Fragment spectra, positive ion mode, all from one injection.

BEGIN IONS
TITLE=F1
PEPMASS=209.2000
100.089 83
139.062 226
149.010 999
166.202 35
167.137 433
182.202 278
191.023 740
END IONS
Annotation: Reads as siloxane background ion. This scan alone may not settle the call. RT = 30.1 min

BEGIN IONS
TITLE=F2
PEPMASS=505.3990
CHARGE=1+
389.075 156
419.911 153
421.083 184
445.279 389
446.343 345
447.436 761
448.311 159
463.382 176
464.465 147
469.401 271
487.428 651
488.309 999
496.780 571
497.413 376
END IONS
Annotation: Best ion formula, uncertain: C30H53N2O4+. This scan alone may not settle the call. Much of the strong signal is not assigned to this ion. RT = 31.6 min

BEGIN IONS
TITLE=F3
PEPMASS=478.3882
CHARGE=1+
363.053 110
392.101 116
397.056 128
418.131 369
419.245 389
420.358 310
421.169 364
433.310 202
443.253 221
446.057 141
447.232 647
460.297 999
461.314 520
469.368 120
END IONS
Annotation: Best ion formula, uncertain: C29H52NO4+. This scan alone may not settle the call. Much of the strong signal is not assigned to this ion. RT = 30.5 min

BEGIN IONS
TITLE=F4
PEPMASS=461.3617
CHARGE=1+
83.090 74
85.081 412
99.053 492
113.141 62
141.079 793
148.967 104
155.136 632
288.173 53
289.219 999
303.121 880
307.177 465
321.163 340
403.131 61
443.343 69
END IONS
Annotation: Best ion formula, uncertain: C29H49O4+. Another ion of the same compound would help confirm this. Much of the strong signal is not assigned to this ion. RT = 29.8 min

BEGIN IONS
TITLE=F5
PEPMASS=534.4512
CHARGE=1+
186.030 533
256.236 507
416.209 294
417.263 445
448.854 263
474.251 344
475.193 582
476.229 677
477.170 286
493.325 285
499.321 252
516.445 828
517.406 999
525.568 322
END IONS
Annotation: Best ion formula, uncertain: C33H60NO4+. This scan alone may not settle the call. Much of the strong signal is not assigned to this ion. RT = 30.1 min

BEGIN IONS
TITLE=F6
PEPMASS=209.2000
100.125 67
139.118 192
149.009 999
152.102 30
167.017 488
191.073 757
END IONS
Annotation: Reads as siloxane background ion. This scan alone may not settle the call. RT = 30.6 min

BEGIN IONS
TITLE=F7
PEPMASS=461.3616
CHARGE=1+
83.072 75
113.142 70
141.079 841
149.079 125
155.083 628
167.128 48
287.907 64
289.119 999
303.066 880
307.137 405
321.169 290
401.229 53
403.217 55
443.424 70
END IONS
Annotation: Best ion formula, uncertain: C29H49O4+. Another ion of the same compound would help confirm this. Much of the strong signal is not assigned to this ion. RT = 30.7 min

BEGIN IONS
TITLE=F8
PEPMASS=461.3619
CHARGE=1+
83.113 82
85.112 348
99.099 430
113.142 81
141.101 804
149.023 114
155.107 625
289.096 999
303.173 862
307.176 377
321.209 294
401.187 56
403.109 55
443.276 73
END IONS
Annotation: Best ion formula, uncertain: C29H49O4+. Another ion of the same compound would help confirm this. Much of the strong signal is not assigned to this ion. RT = 30.9 min

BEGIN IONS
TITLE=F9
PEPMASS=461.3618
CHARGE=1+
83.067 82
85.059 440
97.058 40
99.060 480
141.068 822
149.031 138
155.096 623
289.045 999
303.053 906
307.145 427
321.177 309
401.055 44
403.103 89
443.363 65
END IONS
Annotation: Best ion formula, uncertain: C29H49O4+. Another ion of the same compound would help confirm this. Much of the strong signal is not assigned to this ion. RT = 29.5 min

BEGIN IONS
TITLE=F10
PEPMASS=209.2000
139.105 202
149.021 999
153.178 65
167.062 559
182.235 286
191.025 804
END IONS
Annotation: Reads as siloxane background ion. This scan alone may not settle the call. RT = 31.2 min

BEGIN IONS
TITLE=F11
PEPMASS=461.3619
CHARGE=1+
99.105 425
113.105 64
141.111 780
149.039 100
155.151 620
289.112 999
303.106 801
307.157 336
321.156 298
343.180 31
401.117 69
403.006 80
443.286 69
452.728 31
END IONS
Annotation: Best ion formula, uncertain: C29H49O4+. Another ion of the same compound would help confirm this. Much of the strong signal is not assigned to this ion. RT = 31.6 min

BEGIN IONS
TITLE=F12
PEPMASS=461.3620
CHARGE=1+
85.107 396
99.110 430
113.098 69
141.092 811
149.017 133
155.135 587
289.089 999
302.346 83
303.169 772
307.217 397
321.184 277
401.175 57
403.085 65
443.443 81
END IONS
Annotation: Best ion formula, uncertain: C29H49O4+. Another ion of the same compound would help confirm this. Much of the strong signal is not assigned to this ion. RT = 31.1 min

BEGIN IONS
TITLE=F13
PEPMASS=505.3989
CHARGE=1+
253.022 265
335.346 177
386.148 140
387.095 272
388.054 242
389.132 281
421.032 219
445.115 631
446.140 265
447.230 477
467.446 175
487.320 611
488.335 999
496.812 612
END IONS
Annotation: Best ion formula, uncertain: C30H53N2O4+. This scan alone may not settle the call. Much of the strong signal is not assigned to this ion. RT = 29.7 min

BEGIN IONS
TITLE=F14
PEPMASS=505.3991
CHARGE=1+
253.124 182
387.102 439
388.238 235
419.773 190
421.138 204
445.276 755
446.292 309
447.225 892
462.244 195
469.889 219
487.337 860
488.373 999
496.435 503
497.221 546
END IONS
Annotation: Best ion formula, uncertain: C30H53N2O4+. RT = 31.3 min

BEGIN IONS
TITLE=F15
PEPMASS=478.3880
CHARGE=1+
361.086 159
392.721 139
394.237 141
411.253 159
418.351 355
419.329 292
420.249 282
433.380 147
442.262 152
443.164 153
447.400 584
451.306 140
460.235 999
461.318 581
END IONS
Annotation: Best ion formula, uncertain: C29H52NO4+. This scan alone may not settle the call. Much of the strong signal is not assigned to this ion. RT = 29.8 min

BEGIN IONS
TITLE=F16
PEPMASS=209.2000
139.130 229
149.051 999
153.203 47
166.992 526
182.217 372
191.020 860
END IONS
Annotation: Best ion formula, uncertain: C13H25N2+. This scan alone may not settle the call. Much of the strong signal is not assigned to this ion. RT = 29.2 min

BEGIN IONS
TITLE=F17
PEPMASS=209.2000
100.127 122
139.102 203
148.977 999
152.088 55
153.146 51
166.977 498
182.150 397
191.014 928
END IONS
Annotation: Reads as siloxane background ion. This scan alone may not settle the call. RT = 31.0 min

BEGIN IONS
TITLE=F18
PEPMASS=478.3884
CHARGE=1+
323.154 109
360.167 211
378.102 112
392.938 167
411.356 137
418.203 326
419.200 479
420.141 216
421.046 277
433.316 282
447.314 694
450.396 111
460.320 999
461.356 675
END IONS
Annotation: Best ion formula, uncertain: C29H52NO4+. This scan alone may not settle the call. Much of the strong signal is not assigned to this ion. RT = 30.8 min

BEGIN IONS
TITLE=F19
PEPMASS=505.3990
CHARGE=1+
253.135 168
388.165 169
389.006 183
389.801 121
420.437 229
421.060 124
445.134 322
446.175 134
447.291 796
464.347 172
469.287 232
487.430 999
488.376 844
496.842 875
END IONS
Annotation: Best ion formula, uncertain: C30H53N2O4+. This scan alone may not settle the call. RT = 30.1 min

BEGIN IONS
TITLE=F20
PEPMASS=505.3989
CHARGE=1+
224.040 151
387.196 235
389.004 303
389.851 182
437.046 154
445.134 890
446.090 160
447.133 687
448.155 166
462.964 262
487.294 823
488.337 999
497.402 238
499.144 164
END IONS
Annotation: Best ion formula, uncertain: C30H53N2O4+. This scan alone may not settle the call. Much of the strong signal is not assigned to this ion. RT = 30.6 min

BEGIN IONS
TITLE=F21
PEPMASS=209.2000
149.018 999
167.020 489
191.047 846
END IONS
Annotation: Best ion formula, uncertain: C13H25N2+. This scan alone may not settle the call. Much of the strong signal is not assigned to this ion. RT = 29.9 min

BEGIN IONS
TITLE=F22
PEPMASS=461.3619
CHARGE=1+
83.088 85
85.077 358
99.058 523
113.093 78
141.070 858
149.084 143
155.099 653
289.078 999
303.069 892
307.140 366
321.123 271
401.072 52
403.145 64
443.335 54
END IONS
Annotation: Best ion formula, uncertain: C29H49O4+. Another ion of the same compound would help confirm this. Much of the strong signal is not assigned to this ion. RT = 31.2 min

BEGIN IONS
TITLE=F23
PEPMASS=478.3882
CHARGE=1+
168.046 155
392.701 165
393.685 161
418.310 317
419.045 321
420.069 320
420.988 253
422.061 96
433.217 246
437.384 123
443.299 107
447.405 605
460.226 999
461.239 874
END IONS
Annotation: Best ion formula, uncertain: C29H52NO4+. Much of the strong signal is not assigned to this ion. RT = 31.2 min

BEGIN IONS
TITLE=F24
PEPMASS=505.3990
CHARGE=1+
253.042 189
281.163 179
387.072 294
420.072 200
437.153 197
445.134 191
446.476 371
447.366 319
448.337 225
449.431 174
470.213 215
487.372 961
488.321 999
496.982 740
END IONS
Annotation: Best ion formula, uncertain: C30H53N2O4+. This scan alone may not settle the call. Much of the strong signal is not assigned to this ion. RT = 29.4 min

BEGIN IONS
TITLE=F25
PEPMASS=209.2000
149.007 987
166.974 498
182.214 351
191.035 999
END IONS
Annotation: Best ion formula, uncertain: C13H25N2+. This scan alone may not settle the call. Much of the strong signal is not assigned to this ion. RT = 29.6 min

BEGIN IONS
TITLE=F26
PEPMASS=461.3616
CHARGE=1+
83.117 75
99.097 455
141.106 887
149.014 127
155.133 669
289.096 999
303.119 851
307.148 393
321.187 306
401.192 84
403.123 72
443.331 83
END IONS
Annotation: Best ion formula, uncertain: C29H49O4+. Another ion of the same compound would help confirm this. Much of the strong signal is not assigned to this ion. RT = 30.4 min

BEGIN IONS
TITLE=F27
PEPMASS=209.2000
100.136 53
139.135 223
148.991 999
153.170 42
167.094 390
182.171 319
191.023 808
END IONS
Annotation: Best ion formula, uncertain: C13H25N2+. This scan alone may not settle the call. Much of the strong signal is not assigned to this ion. RT = 29.8 min

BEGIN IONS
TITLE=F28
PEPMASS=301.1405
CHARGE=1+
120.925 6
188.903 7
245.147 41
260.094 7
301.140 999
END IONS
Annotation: Composition C16H22NaO4+; not identified further. Another ion of the same compound would help confirm this. RT = 29.5 min

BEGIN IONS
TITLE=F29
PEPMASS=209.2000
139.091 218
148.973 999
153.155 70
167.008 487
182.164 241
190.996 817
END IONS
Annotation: Reads as siloxane background ion. This scan alone may not settle the call. RT = 30.5 min

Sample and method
Mass spectrometer: LTQ Velos ETD
Method: LC-MS/MS lipidomics, positive mode
Run type: pooled QC
Data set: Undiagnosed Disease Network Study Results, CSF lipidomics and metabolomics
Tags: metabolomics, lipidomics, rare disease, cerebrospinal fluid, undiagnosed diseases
